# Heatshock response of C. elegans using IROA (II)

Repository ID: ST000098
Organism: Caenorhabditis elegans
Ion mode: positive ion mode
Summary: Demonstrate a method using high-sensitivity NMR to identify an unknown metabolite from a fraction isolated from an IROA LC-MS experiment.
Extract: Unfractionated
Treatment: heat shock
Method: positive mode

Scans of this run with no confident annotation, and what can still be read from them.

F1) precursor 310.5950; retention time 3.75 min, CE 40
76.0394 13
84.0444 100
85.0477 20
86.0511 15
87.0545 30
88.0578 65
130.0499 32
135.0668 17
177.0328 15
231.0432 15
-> By mass alone: 84.0444 C4H6NO+, 76.0394 C2H6NO2+. Often a marker: 84.0444 (glutamate or glutamine fragment); isomers are possible. No formula scored well. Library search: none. The spectrum may be mixed.

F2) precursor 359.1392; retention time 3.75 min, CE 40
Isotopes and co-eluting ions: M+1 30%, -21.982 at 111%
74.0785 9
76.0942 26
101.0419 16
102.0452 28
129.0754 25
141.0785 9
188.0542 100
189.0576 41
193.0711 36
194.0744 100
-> No formula scored well. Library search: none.

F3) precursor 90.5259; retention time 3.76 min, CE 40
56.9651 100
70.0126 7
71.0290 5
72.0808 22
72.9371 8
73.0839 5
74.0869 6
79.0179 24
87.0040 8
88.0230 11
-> No formula scored well. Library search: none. The spectrum may be mixed.

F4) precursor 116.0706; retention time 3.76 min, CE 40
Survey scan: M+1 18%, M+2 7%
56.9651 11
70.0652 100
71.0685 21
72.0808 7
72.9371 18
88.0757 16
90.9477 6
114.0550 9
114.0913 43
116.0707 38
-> Precursor loses CO to 88.0757, CH2O2 to 70.0652. By mass alone: 114.0550 C5H8NO2+, 88.0757 C4H10NO+, 72.0808 C4H10N+, 70.0652 C4H8N+. Often a marker: 70.0652 (proline immonium); isomers are possible. No formula scored well. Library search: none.

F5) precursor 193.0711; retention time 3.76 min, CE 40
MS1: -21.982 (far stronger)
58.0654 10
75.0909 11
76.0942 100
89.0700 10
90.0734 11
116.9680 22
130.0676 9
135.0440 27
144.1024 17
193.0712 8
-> By mass alone: 58.0654 C3H8N+. No formula scored well. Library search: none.

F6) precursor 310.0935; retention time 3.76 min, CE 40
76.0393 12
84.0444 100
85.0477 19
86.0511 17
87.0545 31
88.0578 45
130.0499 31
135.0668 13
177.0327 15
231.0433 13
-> By mass alone: 135.0668 C6H7N4+, 130.0499 C5H8NO3+, 84.0444 C4H6NO+, 76.0393 C2H6NO2+. Often a marker: 84.0444 (glutamate or glutamine fragment); isomers are possible. No formula scored well. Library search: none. The spectrum may be mixed.

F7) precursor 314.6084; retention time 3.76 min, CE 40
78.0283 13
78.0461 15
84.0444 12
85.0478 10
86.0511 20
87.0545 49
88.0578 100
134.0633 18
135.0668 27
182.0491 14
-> By mass alone: 84.0444 C4H6NO+. No formula scored well. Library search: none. The spectrum may be mixed.

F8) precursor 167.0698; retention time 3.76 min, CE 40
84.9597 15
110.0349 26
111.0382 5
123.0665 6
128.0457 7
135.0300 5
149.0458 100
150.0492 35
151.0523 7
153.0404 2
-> By mass alone: 110.0349 C4H4N3O+. No formula scored well. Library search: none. The spectrum may be mixed.

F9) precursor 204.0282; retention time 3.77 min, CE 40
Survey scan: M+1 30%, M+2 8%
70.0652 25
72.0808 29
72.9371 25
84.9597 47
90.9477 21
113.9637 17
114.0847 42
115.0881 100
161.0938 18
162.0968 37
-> No formula scored well. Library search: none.

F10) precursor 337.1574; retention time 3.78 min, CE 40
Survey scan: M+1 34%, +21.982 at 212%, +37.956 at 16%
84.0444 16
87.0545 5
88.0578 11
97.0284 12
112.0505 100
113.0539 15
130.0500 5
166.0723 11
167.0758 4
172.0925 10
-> By mass alone: 112.0505 C4H6N3O+, 97.0284 C5H5O2+, 84.0444 C4H6NO+. Often a marker: 84.0444 (glutamate or glutamine fragment); isomers are possible. No formula scored well. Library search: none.

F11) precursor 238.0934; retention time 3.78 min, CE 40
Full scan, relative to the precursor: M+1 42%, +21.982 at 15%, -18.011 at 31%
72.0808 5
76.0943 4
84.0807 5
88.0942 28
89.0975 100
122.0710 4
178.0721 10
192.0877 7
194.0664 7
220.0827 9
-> Precursor loses C2H4O2 to 178.0721. By mass alone: 72.0808 C4H10N+. No formula scored well. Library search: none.

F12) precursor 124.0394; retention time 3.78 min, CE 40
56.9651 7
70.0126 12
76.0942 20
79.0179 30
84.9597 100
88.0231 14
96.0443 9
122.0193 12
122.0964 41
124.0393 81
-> By mass alone: 96.0443 C5H6NO+, 79.0179 C5H3O+. No formula scored well. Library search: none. The spectrum may be mixed.

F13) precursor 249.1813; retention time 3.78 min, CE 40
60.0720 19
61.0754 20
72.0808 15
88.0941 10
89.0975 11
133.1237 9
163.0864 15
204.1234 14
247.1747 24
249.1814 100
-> Precursor loses C2H7N to 204.1234. By mass alone: 72.0808 C4H10N+. No formula scored well. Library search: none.

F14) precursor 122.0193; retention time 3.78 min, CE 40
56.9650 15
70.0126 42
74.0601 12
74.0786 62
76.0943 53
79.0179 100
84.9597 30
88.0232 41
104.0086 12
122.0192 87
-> No formula scored well. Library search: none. The spectrum may be mixed.

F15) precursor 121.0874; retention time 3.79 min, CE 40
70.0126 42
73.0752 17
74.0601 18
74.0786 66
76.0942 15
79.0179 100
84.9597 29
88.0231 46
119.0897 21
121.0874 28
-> No formula scored well. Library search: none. The spectrum may be mixed.

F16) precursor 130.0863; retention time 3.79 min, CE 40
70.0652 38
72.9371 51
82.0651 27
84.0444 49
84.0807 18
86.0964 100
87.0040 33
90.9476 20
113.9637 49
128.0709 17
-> Precursor loses CO2 to 86.0964, C2H6O to 84.0444, C2H4O2 to 70.0652. By mass alone: 128.0709 C6H10NO2+, 86.0964 C5H12N+, 84.0807 C5H10N+, 84.0444 C4H6NO+, 82.0651 C5H8N+, 70.0652 C4H8N+. Often a marker: 86.0964 (leucine or isoleucine immonium), 84.0807 (lysine or pipecolate immonium), 84.0444 (glutamate or glutamine fragment); isomers are possible. No formula scored well. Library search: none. The spectrum may be mixed.

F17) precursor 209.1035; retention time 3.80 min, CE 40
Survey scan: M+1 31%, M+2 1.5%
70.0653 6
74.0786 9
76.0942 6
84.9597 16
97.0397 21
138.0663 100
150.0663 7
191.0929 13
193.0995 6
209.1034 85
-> Precursor loses H2O to 191.0929. By mass alone: 138.0663 C6H8N3O+, 97.0397 C4H5N2O+, 70.0653 C4H8N+. No formula scored well. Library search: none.

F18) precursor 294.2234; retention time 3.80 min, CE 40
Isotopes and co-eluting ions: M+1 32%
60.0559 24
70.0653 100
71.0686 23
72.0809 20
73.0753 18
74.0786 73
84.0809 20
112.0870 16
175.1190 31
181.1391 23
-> By mass alone: 84.0809 C5H10N+, 72.0809 C4H10N+, 70.0653 C4H8N+. Often a marker: 84.0809 (lysine or pipecolate immonium), 70.0653 (proline immonium); isomers are possible. No formula scored well. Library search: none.

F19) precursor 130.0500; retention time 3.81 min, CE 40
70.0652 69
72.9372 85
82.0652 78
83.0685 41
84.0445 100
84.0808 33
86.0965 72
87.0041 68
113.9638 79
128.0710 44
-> Precursor loses CH2O2 to 84.0445. By mass alone: 84.0445 C4H6NO+, 82.0652 C5H8N+, 70.0652 C4H8N+. Often a marker: 84.0445 (glutamate or glutamine fragment), 70.0652 (proline immonium); isomers are possible. No formula scored well. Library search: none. The spectrum may be mixed.

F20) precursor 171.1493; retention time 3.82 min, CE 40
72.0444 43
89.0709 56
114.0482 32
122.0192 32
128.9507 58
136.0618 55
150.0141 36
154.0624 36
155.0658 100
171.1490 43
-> Tentative composition C9H19N2O+. A better scan would help confirm this. The spectrum may be mixed.

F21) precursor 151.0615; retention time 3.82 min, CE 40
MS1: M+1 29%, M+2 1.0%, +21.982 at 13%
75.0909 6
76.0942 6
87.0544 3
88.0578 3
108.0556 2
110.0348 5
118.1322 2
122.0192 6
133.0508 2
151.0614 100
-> Precursor loses H2O to 133.0508, HNCO to 108.0556. By mass alone: 133.0508 C6H5N4+, 110.0348 C4H4N3O+, 108.0556 C5H6N3+. No formula scored well. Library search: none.

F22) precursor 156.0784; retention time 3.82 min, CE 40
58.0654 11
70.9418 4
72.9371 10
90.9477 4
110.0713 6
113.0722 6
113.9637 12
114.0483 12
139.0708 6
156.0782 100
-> Precursor loses HNCO to 113.0722. By mass alone: 110.0713 C5H8N3+, 58.0654 C3H8N+. Often a marker: 110.0713 (histidine immonium); isomers are possible. No formula scored well. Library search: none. The spectrum may be mixed.

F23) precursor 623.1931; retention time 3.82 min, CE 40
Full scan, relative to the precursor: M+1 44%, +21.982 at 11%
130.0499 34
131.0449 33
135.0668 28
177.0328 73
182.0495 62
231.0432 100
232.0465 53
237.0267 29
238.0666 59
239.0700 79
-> By mass alone: 135.0668 C6H7N4+, 130.0499 C5H8NO3+. No formula scored well. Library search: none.

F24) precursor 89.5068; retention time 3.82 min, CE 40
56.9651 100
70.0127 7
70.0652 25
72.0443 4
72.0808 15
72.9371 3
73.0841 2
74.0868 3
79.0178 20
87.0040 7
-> No formula scored well. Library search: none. The spectrum may be mixed.

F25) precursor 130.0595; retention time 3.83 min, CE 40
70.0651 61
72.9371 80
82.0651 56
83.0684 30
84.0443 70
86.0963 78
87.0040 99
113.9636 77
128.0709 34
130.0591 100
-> By mass alone: 84.0443 C4H6NO+. Often a marker: 84.0443 (glutamate or glutamine fragment); isomers are possible. No formula scored well. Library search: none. The spectrum may be mixed.

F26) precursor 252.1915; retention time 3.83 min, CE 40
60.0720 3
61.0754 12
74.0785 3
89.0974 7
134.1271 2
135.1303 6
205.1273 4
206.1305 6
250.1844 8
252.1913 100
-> No formula scored well. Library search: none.

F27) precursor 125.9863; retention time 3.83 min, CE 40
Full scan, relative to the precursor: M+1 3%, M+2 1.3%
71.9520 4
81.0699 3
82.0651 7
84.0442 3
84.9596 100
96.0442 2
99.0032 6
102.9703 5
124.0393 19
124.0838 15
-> Likely inorganic or metal-containing ion. A better scan would help confirm this.

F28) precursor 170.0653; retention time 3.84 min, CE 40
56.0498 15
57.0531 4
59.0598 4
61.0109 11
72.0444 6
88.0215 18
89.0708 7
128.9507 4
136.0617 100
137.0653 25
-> By mass alone: 136.0617 C5H6N5+, 72.0444 C3H6NO+, 56.0498 C3H6N+. Often a marker: 136.0617 (protonated adenine); isomers are possible. No formula scored well. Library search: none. The spectrum may be mixed.

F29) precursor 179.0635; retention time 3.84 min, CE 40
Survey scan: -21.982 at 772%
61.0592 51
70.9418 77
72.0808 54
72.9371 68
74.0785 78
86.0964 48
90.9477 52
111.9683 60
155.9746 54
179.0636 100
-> No formula scored well. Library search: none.

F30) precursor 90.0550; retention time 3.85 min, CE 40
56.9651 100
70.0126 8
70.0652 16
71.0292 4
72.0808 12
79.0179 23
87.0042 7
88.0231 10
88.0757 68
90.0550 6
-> No formula scored well. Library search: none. The spectrum may be mixed.

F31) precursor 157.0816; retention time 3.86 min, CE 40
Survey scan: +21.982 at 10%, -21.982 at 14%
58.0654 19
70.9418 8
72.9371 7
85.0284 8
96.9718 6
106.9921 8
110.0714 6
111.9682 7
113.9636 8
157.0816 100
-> By mass alone: 58.0654 C3H8N+. No formula scored well. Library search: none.

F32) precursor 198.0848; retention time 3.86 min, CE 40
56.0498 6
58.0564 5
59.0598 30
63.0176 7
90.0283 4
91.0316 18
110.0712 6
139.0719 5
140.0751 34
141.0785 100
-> By mass alone: 56.0498 C3H6N+. No formula scored well. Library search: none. The spectrum may be mixed.

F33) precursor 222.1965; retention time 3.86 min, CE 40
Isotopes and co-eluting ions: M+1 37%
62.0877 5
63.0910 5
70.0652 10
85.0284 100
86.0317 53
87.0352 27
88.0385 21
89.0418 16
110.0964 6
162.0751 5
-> By mass alone: 110.0964 C7H12N+, 70.0652 C4H8N+. No formula scored well. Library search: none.

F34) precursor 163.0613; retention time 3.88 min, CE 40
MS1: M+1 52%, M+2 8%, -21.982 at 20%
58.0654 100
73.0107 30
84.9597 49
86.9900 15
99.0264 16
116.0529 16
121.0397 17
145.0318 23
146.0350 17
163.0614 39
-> Precursor loses NH3 to 146.0350. By mass alone: 58.0654 C3H8N+. No formula scored well. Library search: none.
